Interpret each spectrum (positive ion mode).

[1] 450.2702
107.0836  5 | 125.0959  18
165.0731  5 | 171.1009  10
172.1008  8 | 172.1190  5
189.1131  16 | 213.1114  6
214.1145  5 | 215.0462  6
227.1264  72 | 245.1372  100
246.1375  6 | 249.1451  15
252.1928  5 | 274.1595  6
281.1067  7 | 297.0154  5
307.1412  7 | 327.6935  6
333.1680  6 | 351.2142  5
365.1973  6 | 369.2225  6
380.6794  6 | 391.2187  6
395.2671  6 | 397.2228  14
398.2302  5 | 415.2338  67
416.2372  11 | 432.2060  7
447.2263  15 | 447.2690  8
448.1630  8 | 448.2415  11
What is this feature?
Tentative composition C21H40NO9+. It comes off at 4.2 min.
Peak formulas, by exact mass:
- 125.0959 C8H13O+
- 171.1009 C9H15O3+
- 213.1114 C11H17O4+
- 227.1264 C12H19O4+
- 245.1372 C12H21O5+
- 333.1680 C19H25O5+
- 351.2142 C20H31O5+ (loss of CH9NO4)

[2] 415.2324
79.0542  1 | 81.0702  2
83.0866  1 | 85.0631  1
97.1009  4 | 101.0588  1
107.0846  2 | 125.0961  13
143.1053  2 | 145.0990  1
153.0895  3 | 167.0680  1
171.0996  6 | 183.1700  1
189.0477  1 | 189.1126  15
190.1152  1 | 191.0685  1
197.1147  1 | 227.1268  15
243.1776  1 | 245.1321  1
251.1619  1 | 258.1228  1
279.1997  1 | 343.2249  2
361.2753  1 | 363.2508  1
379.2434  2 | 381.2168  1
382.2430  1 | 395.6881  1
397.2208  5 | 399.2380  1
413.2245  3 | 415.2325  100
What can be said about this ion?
Tentative composition C21H35O8+. This ion alone may not settle the call. (p = 0.75). It comes off at 4.2 min.
Peak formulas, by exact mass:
- 79.0542 C6H7+
- 81.0702 C6H9+
- 97.1009 C7H13+
- 101.0588 C5H9O2+
- 107.0846 C8H11+
- 125.0961 C8H13O+
- 143.1053 C8H15O2+
- 227.1268 C12H19O4+
- 397.2208 C21H33O7+ (loss of H2O)
- 415.2325 precursor

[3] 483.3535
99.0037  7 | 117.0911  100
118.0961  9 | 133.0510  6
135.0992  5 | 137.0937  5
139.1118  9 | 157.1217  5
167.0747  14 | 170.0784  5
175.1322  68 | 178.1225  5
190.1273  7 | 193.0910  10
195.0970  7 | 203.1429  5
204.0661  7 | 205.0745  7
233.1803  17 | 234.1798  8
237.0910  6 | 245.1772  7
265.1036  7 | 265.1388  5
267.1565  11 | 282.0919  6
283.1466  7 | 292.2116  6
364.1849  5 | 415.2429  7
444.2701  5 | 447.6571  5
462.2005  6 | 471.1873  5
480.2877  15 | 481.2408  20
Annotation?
[M+H]+ of C24H50O9, probably PPG (8), CC(O)COC(C)COC(C)COC(C)COC(C)COC(C)COC(C)COC(C)CO. Class: Organooxygen compounds. (p = 0.82). It comes off at 4.2 min.
Peak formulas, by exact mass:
- 117.0911 C6H13O2+
- 139.1118 C9H15O+
- 157.1217 C9H17O2+
- 175.1322 C9H19O3+
- 203.1429 C14H19O+
Structure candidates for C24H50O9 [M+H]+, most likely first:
- PPG (8), CC(O)COC(C)COC(C)COC(C)COC(C)COC(C)COC(C)COC(C)CO 0.82
- none of these 0.18

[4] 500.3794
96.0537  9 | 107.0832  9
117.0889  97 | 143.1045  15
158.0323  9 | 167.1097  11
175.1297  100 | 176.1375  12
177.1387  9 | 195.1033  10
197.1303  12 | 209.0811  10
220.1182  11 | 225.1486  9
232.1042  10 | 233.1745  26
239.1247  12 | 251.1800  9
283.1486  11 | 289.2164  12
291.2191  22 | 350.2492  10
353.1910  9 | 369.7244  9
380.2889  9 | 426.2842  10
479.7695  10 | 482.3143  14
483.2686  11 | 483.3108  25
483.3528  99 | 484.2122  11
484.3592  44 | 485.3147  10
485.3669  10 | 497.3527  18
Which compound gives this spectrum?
Tentative composition C24H54NO9+. Some main peaks are unassigned, so the spectrum may be mixed. It comes off at 4.2 min.

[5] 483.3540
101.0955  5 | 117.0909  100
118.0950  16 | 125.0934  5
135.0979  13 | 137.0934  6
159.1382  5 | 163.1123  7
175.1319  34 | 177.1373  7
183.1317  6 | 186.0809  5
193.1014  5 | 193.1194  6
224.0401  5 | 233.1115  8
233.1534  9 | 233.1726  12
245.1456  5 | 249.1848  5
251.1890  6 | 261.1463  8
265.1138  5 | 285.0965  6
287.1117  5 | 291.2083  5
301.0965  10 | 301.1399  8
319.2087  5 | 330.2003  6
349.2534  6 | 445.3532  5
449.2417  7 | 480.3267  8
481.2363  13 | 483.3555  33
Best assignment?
[M+H]+ of C24H50O9, probably PPG (8), CC(O)COC(C)COC(C)COC(C)COC(C)COC(C)COC(C)COC(C)CO. (p = 0.79). It comes off at 4.2 min.
Peak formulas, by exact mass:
- 101.0955 C6H13O+
- 117.0909 C6H13O2+
- 159.1382 C9H19O2+
- 175.1319 C9H19O3+
- 193.1014 C15H13+
- 233.1534 C15H21O2+
- 249.1848 C16H25O2+
- 483.3555 precursor
Structure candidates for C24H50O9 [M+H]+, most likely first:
- PPG (8), CC(O)COC(C)COC(C)COC(C)COC(C)COC(C)COC(C)COC(C)CO 0.79
- none of these 0.21

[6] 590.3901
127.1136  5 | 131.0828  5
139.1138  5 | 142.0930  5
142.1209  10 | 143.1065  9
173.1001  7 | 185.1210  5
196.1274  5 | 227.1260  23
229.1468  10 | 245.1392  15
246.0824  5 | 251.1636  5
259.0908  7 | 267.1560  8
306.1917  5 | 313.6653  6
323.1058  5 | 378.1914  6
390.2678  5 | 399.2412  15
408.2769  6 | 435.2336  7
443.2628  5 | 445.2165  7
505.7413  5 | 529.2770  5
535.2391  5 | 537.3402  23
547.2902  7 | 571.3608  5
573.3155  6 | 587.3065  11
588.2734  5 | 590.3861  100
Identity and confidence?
Low-mass fragments fit 143.1065 C8H15O2+. It comes off at 4.2 min.

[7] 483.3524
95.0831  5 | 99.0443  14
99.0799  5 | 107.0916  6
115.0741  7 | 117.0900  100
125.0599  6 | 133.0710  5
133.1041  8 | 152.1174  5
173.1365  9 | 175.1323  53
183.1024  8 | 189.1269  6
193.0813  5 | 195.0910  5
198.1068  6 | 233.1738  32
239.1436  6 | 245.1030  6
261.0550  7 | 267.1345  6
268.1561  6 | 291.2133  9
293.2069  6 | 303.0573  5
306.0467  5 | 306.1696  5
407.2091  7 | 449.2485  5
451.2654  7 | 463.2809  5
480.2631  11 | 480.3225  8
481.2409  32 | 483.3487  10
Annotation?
[M+H]+ of C24H50O9, probably PPG (8), CC(O)COC(C)COC(C)COC(C)COC(C)COC(C)COC(C)COC(C)CO. Class: Organooxygen compounds. (p = 0.83). It comes off at 4.2 min.
Peak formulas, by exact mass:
- 99.0443 C5H7O2+
- 99.0799 C6H11O+
- 115.0741 C6H11O2+
- 117.0900 C6H13O2+
- 125.0599 C7H9O2+
- 175.1323 C9H19O3+
- 189.1269 C13H17O+
- 233.1738 C12H25O4+
- 483.3487 precursor
Structure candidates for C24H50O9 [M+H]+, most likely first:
- PPG (8), CC(O)COC(C)COC(C)COC(C)COC(C)COC(C)COC(C)COC(C)CO 0.83
- CC(O)COC(C)COC(C)COC(C)COCC(C)OCC(C)OCC(C)OCC(C)O 0.05
- none of these 0.12

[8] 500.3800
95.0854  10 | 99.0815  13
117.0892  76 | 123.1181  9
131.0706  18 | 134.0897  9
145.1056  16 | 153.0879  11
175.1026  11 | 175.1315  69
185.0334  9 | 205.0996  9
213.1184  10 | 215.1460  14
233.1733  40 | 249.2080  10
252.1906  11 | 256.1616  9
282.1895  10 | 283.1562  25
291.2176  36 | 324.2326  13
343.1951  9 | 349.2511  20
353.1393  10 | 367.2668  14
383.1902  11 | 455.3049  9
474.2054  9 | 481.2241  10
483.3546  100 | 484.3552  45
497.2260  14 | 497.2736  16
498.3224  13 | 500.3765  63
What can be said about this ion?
Composition C24H54NO9+; not identified further. This scan alone may not settle the call. It comes off at 4.2 min.

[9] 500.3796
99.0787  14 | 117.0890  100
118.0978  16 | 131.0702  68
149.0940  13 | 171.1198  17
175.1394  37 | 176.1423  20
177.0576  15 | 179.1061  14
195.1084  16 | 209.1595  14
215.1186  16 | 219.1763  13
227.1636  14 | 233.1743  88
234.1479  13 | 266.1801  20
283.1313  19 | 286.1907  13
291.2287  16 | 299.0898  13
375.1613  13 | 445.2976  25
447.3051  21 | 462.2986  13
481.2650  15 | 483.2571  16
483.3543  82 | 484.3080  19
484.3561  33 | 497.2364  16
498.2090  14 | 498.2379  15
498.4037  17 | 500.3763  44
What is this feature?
Composition C24H54NO9+; not identified further. This scan alone may not settle the call. It comes off at 4.2 min.

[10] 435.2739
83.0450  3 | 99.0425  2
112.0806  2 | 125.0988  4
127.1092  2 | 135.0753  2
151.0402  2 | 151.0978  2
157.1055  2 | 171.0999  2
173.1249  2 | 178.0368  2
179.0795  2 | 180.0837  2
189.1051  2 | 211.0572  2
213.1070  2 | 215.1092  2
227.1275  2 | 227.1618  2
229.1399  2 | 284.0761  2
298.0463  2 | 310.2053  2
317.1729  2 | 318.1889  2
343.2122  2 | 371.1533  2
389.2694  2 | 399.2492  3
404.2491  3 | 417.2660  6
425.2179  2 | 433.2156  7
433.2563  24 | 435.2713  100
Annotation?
Tentative composition C25H39O6+. It comes off at 4.3 min.

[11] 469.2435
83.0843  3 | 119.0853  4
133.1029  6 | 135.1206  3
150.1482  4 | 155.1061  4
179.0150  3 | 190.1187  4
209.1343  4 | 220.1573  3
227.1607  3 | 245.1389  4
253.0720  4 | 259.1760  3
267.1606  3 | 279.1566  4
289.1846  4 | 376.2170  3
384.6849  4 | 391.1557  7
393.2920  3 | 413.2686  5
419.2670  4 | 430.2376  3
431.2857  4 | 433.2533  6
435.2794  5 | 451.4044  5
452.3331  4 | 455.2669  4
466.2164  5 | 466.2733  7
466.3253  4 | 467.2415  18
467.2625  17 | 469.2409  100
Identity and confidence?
Low-mass fragments fit 155.1061 C9H15O2+, 119.0853 C9H11+. It comes off at 4.3 min.

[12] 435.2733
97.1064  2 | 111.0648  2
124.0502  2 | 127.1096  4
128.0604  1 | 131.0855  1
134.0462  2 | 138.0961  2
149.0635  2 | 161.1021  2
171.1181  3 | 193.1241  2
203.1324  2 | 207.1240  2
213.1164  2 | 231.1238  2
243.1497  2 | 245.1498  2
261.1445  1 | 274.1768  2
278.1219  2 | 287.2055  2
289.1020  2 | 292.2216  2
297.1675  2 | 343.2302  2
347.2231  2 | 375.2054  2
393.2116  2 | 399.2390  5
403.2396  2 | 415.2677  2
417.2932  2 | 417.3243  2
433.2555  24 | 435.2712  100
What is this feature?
Tentative composition C23H40NaO6+. This scan alone may not settle the call. It comes off at 4.3 min.

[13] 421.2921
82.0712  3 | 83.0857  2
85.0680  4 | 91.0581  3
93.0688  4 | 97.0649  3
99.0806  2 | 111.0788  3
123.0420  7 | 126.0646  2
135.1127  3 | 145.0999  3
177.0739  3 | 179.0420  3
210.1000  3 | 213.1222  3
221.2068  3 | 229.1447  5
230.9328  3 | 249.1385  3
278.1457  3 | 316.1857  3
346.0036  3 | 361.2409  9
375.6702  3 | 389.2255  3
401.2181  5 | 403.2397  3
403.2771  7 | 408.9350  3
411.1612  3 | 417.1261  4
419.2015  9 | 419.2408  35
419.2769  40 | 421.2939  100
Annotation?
Low-mass fragments fit 135.1127 C5H15N2O2+, 99.0806 C6H11O+, 97.0649 C6H9O+, 93.0688 C7H9+, 83.0857 C6H11+. It comes off at 4.4 min.

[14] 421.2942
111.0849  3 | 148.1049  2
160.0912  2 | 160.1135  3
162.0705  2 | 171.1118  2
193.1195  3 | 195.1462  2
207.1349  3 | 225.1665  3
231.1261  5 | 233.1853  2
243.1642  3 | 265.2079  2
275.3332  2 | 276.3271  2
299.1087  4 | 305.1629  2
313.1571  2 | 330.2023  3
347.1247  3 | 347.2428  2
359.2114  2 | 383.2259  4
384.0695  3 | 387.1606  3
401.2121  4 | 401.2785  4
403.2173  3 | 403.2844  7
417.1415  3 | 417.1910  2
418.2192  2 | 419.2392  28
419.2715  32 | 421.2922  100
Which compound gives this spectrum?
Tentative composition C25H41O5+. This scan alone may not settle the call. It comes off at 4.4 min.

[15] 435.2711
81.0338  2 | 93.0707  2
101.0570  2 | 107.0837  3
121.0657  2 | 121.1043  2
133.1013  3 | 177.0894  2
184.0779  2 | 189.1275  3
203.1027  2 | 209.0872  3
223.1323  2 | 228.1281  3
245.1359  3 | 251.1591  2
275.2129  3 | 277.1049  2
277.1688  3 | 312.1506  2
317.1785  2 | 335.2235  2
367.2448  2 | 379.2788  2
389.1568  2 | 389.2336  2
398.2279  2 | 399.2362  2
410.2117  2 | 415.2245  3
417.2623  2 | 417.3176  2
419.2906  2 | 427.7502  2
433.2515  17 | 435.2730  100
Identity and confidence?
Low-mass fragments fit 133.1013 C10H13+, 81.0338 C5H5O+. It comes off at 4.4 min.

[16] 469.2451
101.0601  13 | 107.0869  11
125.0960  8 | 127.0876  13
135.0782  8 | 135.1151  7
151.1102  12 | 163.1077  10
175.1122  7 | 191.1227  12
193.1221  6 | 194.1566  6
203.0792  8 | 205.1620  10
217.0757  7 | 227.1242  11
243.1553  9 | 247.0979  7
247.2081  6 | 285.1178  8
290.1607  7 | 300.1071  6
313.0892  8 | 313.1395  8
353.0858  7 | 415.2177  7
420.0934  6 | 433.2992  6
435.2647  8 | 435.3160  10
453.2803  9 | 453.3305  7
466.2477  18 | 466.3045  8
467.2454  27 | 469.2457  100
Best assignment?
Low-mass fragments fit 125.0960 C8H13O+, 101.0601 C5H9O2+. It comes off at 4.4 min.
